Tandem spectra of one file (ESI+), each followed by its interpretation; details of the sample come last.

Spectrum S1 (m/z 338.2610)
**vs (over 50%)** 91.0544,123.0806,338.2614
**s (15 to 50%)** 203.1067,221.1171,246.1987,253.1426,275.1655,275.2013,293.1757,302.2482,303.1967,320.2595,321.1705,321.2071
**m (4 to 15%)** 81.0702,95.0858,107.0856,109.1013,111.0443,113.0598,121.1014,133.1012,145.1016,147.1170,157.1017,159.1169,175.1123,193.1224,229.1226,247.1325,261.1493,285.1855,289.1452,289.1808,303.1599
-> Composition C21H37ClN+; not identified further. This scan alone may not settle the call. Some main peaks are unassigned, so the spectrum may be mixed. Retention time: 583 s.

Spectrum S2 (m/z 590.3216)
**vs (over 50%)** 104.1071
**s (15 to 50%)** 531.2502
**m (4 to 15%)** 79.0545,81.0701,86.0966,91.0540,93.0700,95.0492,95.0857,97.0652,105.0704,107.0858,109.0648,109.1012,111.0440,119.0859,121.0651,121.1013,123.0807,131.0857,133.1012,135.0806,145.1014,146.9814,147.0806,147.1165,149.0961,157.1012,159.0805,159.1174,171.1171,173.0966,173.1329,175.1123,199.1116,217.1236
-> A weak lead: LPC 22:6, C30H50NO7P, [M+Na]+. Another ion of the same compound would help confirm this. Retention time: 591 s.
Peak formulas, by exact mass: m/z 531.2502 C27H41NaO7P+ (loss of C3H9N); m/z 199.1116 C14H15O+; m/z 175.1123 C12H15O+; m/z 173.1329 C13H17+; m/z 173.0966 C12H13O+; m/z 171.1171 C13H15+; m/z 159.1174 C12H15+; m/z 159.0805 C11H11O+; m/z 157.1012 C12H13+; m/z 149.0961 C10H13O+; m/z 147.1165 C11H15+; m/z 147.0806 C10H11O+; m/z 146.9814 C2H5NaO4P+; m/z 145.1014 C11H13+; m/z 135.0806 C9H11O+; m/z 133.1012 C10H13+; m/z 131.0857 C10H11+; m/z 123.0807 C8H11O+; m/z 121.1013 C9H13+; m/z 121.0651 C8H9O+; m/z 119.0859 C9H11+; m/z 111.0440 C6H7O2+; m/z 109.1012 C8H13+; m/z 109.0648 C7H9O+; m/z 107.0858 C8H11+; m/z 105.0704 C8H9+; m/z 104.1071 C5H14NO+; m/z 97.0652 C6H9O+; m/z 95.0857 C7H11+; m/z 95.0492 C6H7O+; m/z 93.0700 C7H9+; m/z 91.0540 C7H7+; m/z 86.0966 C5H12N+; m/z 81.0701 C6H9+; m/z 79.0545 C6H7+

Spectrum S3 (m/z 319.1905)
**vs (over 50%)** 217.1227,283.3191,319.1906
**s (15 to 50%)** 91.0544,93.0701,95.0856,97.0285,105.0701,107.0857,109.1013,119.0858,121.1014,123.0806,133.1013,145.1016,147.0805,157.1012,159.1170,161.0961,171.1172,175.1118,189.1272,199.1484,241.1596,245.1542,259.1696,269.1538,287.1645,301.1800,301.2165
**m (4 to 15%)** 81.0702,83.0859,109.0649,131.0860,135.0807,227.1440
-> Composition C19H27O4+; not identified further. Retention time: 597 s.
Peak formulas, by exact mass: m/z 319.1906 C19H27O4+ precursor; m/z 301.1800 C19H25O3+ (loss of H2O); m/z 287.1645 C18H23O3+ (loss of CH4O); m/z 269.1538 C18H21O2+ (loss of CH6O2); m/z 259.1696 C17H23O2+ (loss of C2H4O2); m/z 245.1542 C16H21O2+ (loss of C3H6O2); m/z 241.1596 C17H21O+ (loss of C2H6O3); m/z 227.1440 C16H19O+ (loss of C3H8O3); m/z 217.1227 C14H17O2+; m/z 199.1484 C15H19+; m/z 189.1272 C13H17O+; m/z 175.1118 C12H15O+; m/z 171.1172 C13H15+; m/z 161.0961 C11H13O+; m/z 159.1170 C12H15+; m/z 157.1012 C12H13+; m/z 147.0805 C10H11O+; m/z 145.1016 C11H13+; m/z 135.0807 C9H11O+; m/z 133.1013 C10H13+; m/z 131.0860 C10H11+; m/z 123.0806 C8H11O+; m/z 121.1014 C9H13+; m/z 119.0858 C9H11+; m/z 109.1013 C8H13+; m/z 109.0649 C7H9O+; m/z 107.0857 C8H11+; m/z 105.0701 C8H9+; m/z 97.0285 C5H5O2+; m/z 95.0856 C7H11+; m/z 93.0701 C7H9+; m/z 91.0544 C7H7+; m/z 83.0859 C6H11+; m/z 81.0702 C6H9+

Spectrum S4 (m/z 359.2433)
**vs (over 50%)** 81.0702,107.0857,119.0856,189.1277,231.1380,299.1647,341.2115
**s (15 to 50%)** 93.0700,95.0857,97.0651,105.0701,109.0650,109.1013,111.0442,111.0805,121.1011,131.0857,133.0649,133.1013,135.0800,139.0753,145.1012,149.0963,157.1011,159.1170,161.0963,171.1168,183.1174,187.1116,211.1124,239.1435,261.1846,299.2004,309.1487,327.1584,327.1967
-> Tentative composition C19H35O6+. Another ion of the same compound would help confirm this. Retention time: 606 s.
Peak formulas, by exact mass: m/z 261.1846 C17H25O2+ (loss of C2H10O4); m/z 189.1277 C13H17O+; m/z 187.1116 C13H15O+; m/z 183.1174 C14H15+; m/z 171.1168 C13H15+; m/z 161.0963 C11H13O+; m/z 159.1170 C12H15+; m/z 157.1011 C12H13+; m/z 149.0963 C10H13O+; m/z 145.1012 C11H13+; m/z 139.0753 C8H11O2+; m/z 135.0800 C9H11O+; m/z 133.1013 C10H13+; m/z 133.0649 C9H9O+; m/z 131.0857 C10H11+; m/z 121.1011 C9H13+; m/z 119.0856 C9H11+; m/z 111.0805 C7H11O+; m/z 111.0442 C6H7O2+; m/z 109.1013 C8H13+; m/z 109.0650 C7H9O+; m/z 107.0857 C8H11+; m/z 105.0701 C8H9+; m/z 97.0651 C6H9O+; m/z 95.0857 C7H11+; m/z 93.0700 C7H9+; m/z 81.0702 C6H9+

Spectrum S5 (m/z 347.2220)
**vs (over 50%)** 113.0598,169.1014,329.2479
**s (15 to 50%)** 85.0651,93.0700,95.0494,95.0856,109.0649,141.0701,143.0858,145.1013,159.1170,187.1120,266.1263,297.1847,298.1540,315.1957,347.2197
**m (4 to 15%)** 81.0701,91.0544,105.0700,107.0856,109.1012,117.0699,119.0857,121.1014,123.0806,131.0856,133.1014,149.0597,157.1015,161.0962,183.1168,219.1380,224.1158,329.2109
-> C21H31O4+; most likely C21H30O4 as [M+H]+. No structure assigned. Retention time: 613 s.
Peak formulas, by exact mass: m/z 347.2197 C21H31O4+ precursor; m/z 329.2109 C21H29O3+ (loss of H2O); m/z 315.1957 C20H27O3+ (loss of CH4O); m/z 297.1847 C20H25O2+ (loss of CH6O2); m/z 219.1380 C14H19O2+; m/z 187.1120 C13H15O+; m/z 183.1168 C14H15+; m/z 169.1014 C13H13+; m/z 161.0962 C11H13O+; m/z 159.1170 C12H15+; m/z 157.1015 C12H13+; m/z 149.0597 C9H9O2+; m/z 145.1013 C11H13+; m/z 143.0858 C11H11+; m/z 141.0701 C11H9+; m/z 133.1014 C10H13+; m/z 131.0856 C10H11+; m/z 123.0806 C8H11O+; m/z 121.1014 C9H13+; m/z 119.0857 C9H11+; m/z 117.0699 C9H9+; m/z 113.0598 C6H9O2+; m/z 109.1012 C8H13+; m/z 109.0649 C7H9O+; m/z 107.0856 C8H11+; m/z 105.0700 C8H9+; m/z 95.0856 C7H11+; m/z 95.0494 C6H7O+; m/z 93.0700 C7H9+; m/z 91.0544 C7H7+; m/z 85.0651 C5H9O+; m/z 81.0701 C6H9+

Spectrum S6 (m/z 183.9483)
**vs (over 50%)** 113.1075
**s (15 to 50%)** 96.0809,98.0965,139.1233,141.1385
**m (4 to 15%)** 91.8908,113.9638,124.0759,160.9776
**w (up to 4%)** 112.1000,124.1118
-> Unassigned. Retention time: 618 s.

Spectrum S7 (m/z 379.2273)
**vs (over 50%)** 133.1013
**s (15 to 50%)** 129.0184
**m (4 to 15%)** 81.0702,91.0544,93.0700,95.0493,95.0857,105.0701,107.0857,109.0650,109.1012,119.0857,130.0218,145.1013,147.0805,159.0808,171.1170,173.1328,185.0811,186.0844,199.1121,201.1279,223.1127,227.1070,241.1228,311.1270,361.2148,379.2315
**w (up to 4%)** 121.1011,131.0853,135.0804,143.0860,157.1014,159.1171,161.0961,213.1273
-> Tentative composition C25H31O3+. Retention time: 626 s.
Peak formulas, by exact mass: m/z 379.2315 C25H31O3+ precursor; m/z 241.1228 C16H17O2+; m/z 227.1070 C15H15O2+; m/z 223.1127 C16H15O+; m/z 201.1279 C14H17O+; m/z 199.1121 C14H15O+; m/z 173.1328 C13H17+; m/z 171.1170 C13H15+; m/z 159.0808 C11H11O+; m/z 147.0805 C10H11O+; m/z 145.1013 C11H13+; m/z 133.1013 C10H13+; m/z 119.0857 C9H11+; m/z 109.1012 C8H13+; m/z 109.0650 C7H9O+; m/z 107.0857 C8H11+; m/z 105.0701 C8H9+; m/z 95.0857 C7H11+; m/z 95.0493 C6H7O+; m/z 93.0700 C7H9+; m/z 91.0544 C7H7+; m/z 81.0702 C6H9+

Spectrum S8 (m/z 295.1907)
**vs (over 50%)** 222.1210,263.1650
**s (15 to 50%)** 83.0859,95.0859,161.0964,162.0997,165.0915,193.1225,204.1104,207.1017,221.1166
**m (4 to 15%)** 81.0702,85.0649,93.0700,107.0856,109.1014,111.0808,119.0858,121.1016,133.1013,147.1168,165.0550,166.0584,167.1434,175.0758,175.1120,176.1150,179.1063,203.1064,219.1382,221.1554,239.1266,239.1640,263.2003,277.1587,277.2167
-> C17H27O4+; most likely C17H26O4 as [M+H]+. No structure assigned. Retention time: 626 s.
Peak formulas, by exact mass: m/z 263.1650 C16H23O3+ (loss of CH4O); m/z 239.1640 C14H23O3+ (loss of C3H4O); m/z 221.1166 C13H17O3+ (loss of C4H10O); m/z 219.1382 C14H19O2+ (loss of C3H8O2); m/z 207.1017 C12H15O3+ (loss of C5H12O); m/z 193.1225 C12H17O2+; m/z 179.1063 C11H15O2+; m/z 175.1120 C12H15O+; m/z 167.1434 C11H19O+; m/z 165.0915 C10H13O2+; m/z 165.0550 C9H9O3+; m/z 161.0964 C11H13O+; m/z 147.1168 C11H15+; m/z 133.1013 C10H13+; m/z 121.1016 C9H13+; m/z 119.0858 C9H11+; m/z 111.0808 C7H11O+; m/z 109.1014 C8H13+; m/z 107.0856 C8H11+; m/z 95.0859 C7H11+; m/z 93.0700 C7H9+; m/z 85.0649 C5H9O+; m/z 83.0859 C6H11+; m/z 81.0702 C6H9+

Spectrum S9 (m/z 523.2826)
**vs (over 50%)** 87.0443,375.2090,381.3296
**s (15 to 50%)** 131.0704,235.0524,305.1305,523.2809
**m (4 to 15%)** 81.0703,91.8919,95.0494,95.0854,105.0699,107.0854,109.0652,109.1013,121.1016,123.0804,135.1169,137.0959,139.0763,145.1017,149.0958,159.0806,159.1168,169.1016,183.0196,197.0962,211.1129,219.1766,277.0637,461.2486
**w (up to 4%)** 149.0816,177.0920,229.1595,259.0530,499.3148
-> Small ions: 135.1169 C10H15+, 131.0704 C6H11O3+, 123.0804 C8H11O+, 109.1013 C8H13+, 109.0652 C7H9O+, 107.0854 C8H11+, 105.0699 C8H9+, 95.0854 C7H11+, 95.0494 C6H7O+, 87.0443 C4H7O2+, 81.0703 C6H9+. Retention time: 629 s.

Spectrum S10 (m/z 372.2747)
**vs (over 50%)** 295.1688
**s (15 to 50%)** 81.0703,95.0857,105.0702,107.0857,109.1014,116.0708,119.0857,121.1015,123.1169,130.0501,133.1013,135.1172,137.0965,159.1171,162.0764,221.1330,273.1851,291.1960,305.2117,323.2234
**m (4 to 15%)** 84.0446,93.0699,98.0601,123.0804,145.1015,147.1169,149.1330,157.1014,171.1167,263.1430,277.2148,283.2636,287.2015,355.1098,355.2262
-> C20H38NO5+; most likely C20H37NO5 as [M+H]+. No structure assigned. Retention time: 632 s.
Peak formulas, by exact mass: m/z 305.2117 C19H29O3+ (loss of CH9NO2); m/z 291.1960 C18H27O3+ (loss of C2H11NO2); m/z 287.2015 C19H27O2+ (loss of CH11NO3); m/z 283.2636 C18H35O2+ (loss of C2H3NO3); m/z 273.1851 C18H25O2+ (loss of C2H13NO3); m/z 171.1167 C13H15+; m/z 162.0764 C6H12NO4+; m/z 159.1171 C12H15+; m/z 157.1014 C12H13+; m/z 149.1330 C11H17+; m/z 147.1169 C11H15+; m/z 145.1015 C11H13+; m/z 137.0965 C9H13O+; m/z 135.1172 C10H15+; m/z 133.1013 C10H13+; m/z 130.0501 C5H8NO3+; m/z 123.1169 C9H15+; m/z 123.0804 C8H11O+; m/z 121.1015 C9H13+; m/z 119.0857 C9H11+; m/z 116.0708 C5H10NO2+; m/z 109.1014 C8H13+; m/z 107.0857 C8H11+; m/z 105.0702 C8H9+; m/z 98.0601 C5H8NO+; m/z 95.0857 C7H11+; m/z 93.0699 C7H9+; m/z 84.0446 C4H6NO+; m/z 81.0703 C6H9+

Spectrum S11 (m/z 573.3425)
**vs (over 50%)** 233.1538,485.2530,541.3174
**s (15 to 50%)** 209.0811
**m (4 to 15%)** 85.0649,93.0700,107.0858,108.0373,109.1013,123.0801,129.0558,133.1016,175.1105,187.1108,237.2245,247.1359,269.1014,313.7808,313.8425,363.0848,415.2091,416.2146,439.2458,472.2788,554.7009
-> Tentative composition C33H49O8+. Retention time: 639 s.
Peak formulas, by exact mass: m/z 541.3174 C32H45O7+ (loss of CH4O); m/z 485.2530 C28H37O7+ (loss of C5H12O); m/z 269.1014 C13H17O6+; m/z 233.1538 C15H21O2+; m/z 209.0811 C11H13O4+; m/z 133.1016 C10H13+; m/z 123.0801 C8H11O+; m/z 109.1013 C8H13+; m/z 107.0858 C8H11+; m/z 93.0700 C7H9+; m/z 85.0649 C5H9O+

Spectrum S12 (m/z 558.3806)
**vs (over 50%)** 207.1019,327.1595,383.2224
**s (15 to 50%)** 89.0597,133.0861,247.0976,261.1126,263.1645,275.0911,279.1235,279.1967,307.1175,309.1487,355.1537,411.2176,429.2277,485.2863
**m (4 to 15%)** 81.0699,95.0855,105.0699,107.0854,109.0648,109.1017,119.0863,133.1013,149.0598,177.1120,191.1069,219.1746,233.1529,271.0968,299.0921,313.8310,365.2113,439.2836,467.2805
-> Tentative composition C33H52NO6+. This scan alone may not settle the call. Retention time: 641 s.
Peak formulas, by exact mass: m/z 439.2836 C28H39O4+; m/z 429.2277 C25H33O6+; m/z 383.2224 C24H31O4+; m/z 327.1595 C20H23O4+; m/z 307.1175 C16H19O6+; m/z 299.0921 C17H15O5+; m/z 279.1967 C17H27O3+; m/z 279.1235 C15H19O5+; m/z 275.0911 C15H15O5+; m/z 271.0968 C16H15O4+; m/z 263.1645 C16H23O3+; m/z 261.1126 C15H17O4+; m/z 247.0976 C14H15O4+; m/z 233.1529 C15H21O2+; m/z 219.1746 C15H23O+; m/z 207.1019 C12H15O3+; m/z 191.1069 C12H15O2+; m/z 149.0598 C9H9O2+; m/z 133.1013 C10H13+; m/z 119.0863 C9H11+; m/z 109.1017 C8H13+; m/z 109.0648 C7H9O+; m/z 107.0854 C8H11+; m/z 105.0699 C8H9+; m/z 95.0855 C7H11+; m/z 81.0699 C6H9+

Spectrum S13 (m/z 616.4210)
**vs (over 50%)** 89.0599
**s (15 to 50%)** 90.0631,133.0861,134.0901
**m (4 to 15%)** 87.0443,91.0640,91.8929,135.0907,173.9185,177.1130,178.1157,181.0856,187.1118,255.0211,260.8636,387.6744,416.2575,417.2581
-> Small ions: 133.0861 C6H13O3+, 89.0599 C4H9O2+, 87.0443 C4H7O2+. Retention time: 651 s.

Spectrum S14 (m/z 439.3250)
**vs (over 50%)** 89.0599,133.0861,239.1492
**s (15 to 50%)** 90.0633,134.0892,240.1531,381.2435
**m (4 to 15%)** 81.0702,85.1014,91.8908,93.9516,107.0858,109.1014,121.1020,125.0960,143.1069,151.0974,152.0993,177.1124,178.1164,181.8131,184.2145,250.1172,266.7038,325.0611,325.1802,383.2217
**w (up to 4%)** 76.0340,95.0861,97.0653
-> Small ions: 143.1069 C8H15O2+, 133.0861 C6H13O3+, 109.1014 C8H13+, 107.0858 C8H11+, 89.0599 C4H9O2+. Retention time: 658 s.

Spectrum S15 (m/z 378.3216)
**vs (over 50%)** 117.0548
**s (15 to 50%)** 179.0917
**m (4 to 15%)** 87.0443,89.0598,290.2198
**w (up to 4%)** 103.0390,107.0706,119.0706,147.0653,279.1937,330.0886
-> Tentatively methyl 2-[2-(2-tridecoxyethoxy)ethoxy]acetate, CCCCCCCCCCCCCOCCOCCOCC(=O)OC or a related isomer (C20H40O5, [M+NH4]+). Retention time: 673 s.
Peak formulas, by exact mass: m/z 179.0917 C7H15O5+; m/z 117.0548 C5H9O3+; m/z 87.0443 C4H7O2+
Possible structures for C20H40O5 [M+NH4]+ (probability): methyl 2-[2-(2-tridecoxyethoxy)ethoxy]acetate, CCCCCCCCCCCCCOCCOCCOCC(=O)OC, p=54%; other, p=46%

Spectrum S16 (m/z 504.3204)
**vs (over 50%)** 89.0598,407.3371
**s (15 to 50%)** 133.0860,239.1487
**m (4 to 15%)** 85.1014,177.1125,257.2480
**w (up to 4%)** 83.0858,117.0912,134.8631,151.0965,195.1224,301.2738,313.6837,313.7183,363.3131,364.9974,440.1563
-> Tentatively C12-alkyl-5-ethoxy-sulfate, CCCCCCCCCCCCOCCOCCOCCOCCOCCOS(=O)(=O)O or a related isomer (C22H46O9S, [M+NH4]+). Class: Organic sulfuric acids and derivatives. Retention time: 720 s.
Peak formulas, by exact mass: m/z 407.3371 C22H47O6+ (loss of H3NO3S); m/z 257.2480 C16H33O2+; m/z 239.1487 C10H23O6+; m/z 177.1125 C8H17O4+; m/z 133.0860 C6H13O3+; m/z 89.0598 C4H9O2+; m/z 85.1014 C6H13+
Possible structures for C22H46O9S [M+NH4]+ (probability): C12-alkyl-5-ethoxy-sulfate, CCCCCCCCCCCCOCCOCCOCCOCCOCCOS(=O)(=O)O, p=64%; other, p=36%

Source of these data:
Source given for the study: Ocean Environmental Samples
Instrument: Q Exactive
Study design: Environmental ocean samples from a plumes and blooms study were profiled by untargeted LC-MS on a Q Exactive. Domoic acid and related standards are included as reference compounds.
Sample: method: Q Exactive LC-MS
Project: 220420 PlumesBlooms EnvMetabOrbi
Tags: Ocean
Accession: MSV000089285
